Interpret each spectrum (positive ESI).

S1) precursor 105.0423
strong (>30%): 64.0159 [C2H3NNa+ loss of C2H3N] 59.0688
medium (5-30%): 94.9081 66.0324 [C2H5NNa+ loss of C2HN]
Result: Best ion formula, uncertain: C4H6N2Na+. A better scan would help confirm this. Elutes at 32.1 min. Collision energy 53.

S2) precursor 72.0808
strong (>30%): 72.0809 [C4H10N+ precursor]
medium (5-30%): 57.0576 70.0654 56.0499 [C3H6N+ loss of CH4] 55.0546 [C4H7+ loss of NH3]
Result: Ion formula C4H10N+; adduct and structure open. Possibly formed in the source. Elutes at 32.1 min. Collision energy 53.

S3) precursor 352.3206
strong (>30%): 352.3205 [C22H42NO2+ precursor] 72.0809 [C4H10N+]
medium (5-30%): 67.0543 [C5H7+] 81.0699 [C6H9+] 90.0914 [C4H12NO+] 55.0547 [C4H7+] 95.0857 [C7H11+] 70.0652 [C4H8N+] 92.0031 79.0542 [C6H7+] 184.8612
weak (<5%): 58.9595
Result: [M+H]+ of C22H41NO2; a weak lead is 2-(dimethylamino)ethyl (9Z,12Z)-octadeca-9,12-dienoate, CCCCCC=CCC=CCCCCCCCC(=O)OCCN(C)C or something close to it. Class: Fatty Acyls. Elutes at 32.1 min. Collision energy 53.
Structure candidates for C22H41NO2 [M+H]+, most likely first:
- 2-(dimethylamino)ethyl (9Z,12Z)-octadeca-9,12-dienoate, CCCCCC=CCC=CCCCCCCCC(=O)OCCN(C)C 0.55
- N-(1-hydroxybutan-2-yl)octadeca-9,12-dienamide, CCCCCC=CCC=CCCCCCCCC(=O)NC(CC)CO 0.05
- something else 0.40

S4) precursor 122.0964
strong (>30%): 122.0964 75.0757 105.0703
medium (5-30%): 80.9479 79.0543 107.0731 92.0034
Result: Ion formula C8H12N+; adduct and structure open. Elutes at 32.1 min. Collision energy 53.

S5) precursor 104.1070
strong (>30%): 58.0655 [C3H8N+ loss of C2H6O] 104.1071 [C5H14NO+ precursor]
medium (5-30%): 60.0811 [C3H10N+ loss of C2H4O]
Result: Tentatively Choline, C[N+](C)(C)CCO (C5H14NO, [M]+). Class: Organonitrogen compounds. The spectrum may be mixed. Elutes at 32.1 min. Collision energy 53.
Structure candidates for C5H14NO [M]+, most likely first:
- Choline, C[N+](C)(C)CCO 0.68
- something else 0.32

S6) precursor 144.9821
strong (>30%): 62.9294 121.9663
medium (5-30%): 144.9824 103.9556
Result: Likely inorganic or metal-containing ion. Elutes at 32.1 min. Collision energy 53.

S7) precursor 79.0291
strong (>30%): 52.0186 [C3H2N+ loss of HCN]
medium (5-30%): 69.6611 62.6442 73.7626 64.5914
Result: Likely formula C4H2N2 ([M+H]+, ion C4H3N2+). A better scan would help confirm this. Elutes at 32.1 min. Collision energy 53.

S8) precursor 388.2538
strong (>30%): 371.2272 [C16H35O9+ loss of NH3] 92.0045 89.0598 [C4H9O2+ from *CCOCCO]
medium (5-30%): 388.2541 [C16H38NO9+ precursor] 91.9993 112.9460 130.8335
Result: Likely Octaethylene glycol, OCCOCCOCCOCCOCCOCCOCCOCCO (C16H34O9, [M+NH4]+). A better scan would help confirm this. Elutes at 32.1 min. Collision energy 53.
Structure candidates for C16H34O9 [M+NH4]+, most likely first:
- Octaethylene glycol, OCCOCCOCCOCCOCCOCCOCCOCCO 0.75
- something else 0.25

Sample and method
Acquired on: Thermo Q Exactive Orbitrap
Study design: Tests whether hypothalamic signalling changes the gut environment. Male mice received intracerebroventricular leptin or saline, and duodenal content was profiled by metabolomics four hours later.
Sample: run type: pooled QC; material: Duodenum; sample source: Quality Control; treatment group: Quality Control
Title: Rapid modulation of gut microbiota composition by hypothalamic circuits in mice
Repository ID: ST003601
